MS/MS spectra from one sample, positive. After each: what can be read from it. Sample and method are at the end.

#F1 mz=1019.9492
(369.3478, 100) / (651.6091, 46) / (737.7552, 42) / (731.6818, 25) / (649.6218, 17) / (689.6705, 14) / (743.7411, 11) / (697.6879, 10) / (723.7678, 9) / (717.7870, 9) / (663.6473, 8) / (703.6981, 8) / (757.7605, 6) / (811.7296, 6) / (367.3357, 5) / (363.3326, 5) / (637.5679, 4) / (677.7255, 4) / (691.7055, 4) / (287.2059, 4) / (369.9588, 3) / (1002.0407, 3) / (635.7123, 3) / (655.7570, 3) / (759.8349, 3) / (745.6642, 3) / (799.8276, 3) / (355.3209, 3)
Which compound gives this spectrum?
Ion formula probably C72H123O2+. This scan alone may not settle the call. Observed at 29.3 min.

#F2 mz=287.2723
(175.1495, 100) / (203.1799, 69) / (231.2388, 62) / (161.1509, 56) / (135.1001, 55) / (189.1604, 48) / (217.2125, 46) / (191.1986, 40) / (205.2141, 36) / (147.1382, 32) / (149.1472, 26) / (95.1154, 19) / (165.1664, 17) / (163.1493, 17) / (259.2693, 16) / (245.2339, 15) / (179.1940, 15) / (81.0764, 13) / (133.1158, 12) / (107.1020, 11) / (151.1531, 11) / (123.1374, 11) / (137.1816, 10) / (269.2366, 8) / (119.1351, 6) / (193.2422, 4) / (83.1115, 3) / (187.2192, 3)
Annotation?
Ion formula C21H35+; adduct and structure open. This scan alone may not settle the call. Some main peaks are unassigned, so the spectrum may be mixed. Observed at 29.4 min.

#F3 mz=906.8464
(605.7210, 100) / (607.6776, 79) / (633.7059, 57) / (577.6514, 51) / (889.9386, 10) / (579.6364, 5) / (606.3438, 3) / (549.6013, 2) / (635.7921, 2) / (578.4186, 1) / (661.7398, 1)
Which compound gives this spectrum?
Ion formula probably C57H112NO6+. Observed at 29.5 min.

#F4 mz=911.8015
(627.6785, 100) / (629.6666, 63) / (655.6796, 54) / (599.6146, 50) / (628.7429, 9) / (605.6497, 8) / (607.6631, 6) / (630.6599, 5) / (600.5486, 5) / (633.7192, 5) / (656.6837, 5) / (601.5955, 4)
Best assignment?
Ion formula C57H108NaO6+; adduct and structure open. This scan alone may not settle the call. Observed at 29.5 min.

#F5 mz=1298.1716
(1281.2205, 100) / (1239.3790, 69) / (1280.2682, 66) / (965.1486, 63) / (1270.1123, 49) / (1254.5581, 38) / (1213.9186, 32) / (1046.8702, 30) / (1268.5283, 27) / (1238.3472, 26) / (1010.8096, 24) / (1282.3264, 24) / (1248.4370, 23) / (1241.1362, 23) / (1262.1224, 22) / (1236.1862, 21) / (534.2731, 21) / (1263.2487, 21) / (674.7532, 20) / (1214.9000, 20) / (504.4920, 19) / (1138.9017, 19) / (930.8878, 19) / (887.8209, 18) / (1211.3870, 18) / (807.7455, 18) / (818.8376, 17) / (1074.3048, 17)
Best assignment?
Ion formula C90H153O4+; adduct and structure open. This ion alone may not settle the call. Observed at 29.5 min.

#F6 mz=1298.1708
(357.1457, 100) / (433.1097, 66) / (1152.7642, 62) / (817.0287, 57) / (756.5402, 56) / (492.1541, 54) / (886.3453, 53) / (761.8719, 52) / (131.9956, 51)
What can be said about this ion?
Ion formula probably C90H153O4+. This ion alone may not settle the call. Observed at 29.5 min.

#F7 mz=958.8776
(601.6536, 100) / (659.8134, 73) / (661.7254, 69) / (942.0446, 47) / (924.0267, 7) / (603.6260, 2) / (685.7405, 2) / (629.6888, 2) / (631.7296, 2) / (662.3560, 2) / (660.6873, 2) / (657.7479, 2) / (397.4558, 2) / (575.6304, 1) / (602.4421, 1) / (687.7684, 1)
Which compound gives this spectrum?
Ion formula probably C61H116NO6+. Observed at 29.6 min.

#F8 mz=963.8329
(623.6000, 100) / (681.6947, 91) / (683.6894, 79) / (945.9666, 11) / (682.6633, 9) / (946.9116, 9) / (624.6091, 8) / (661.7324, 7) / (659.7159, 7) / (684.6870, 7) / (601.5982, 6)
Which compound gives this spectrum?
Ion formula C61H112NaO6+; adduct and structure open. This scan alone may not settle the call. Observed at 29.6 min.

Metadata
Sample origin: Homo sapiens
Instrument: LTQ Velos ETD
Material: blood plasma
Clinical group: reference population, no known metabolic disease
Method: LC-MS/MS lipidomics positive mode
Dataset: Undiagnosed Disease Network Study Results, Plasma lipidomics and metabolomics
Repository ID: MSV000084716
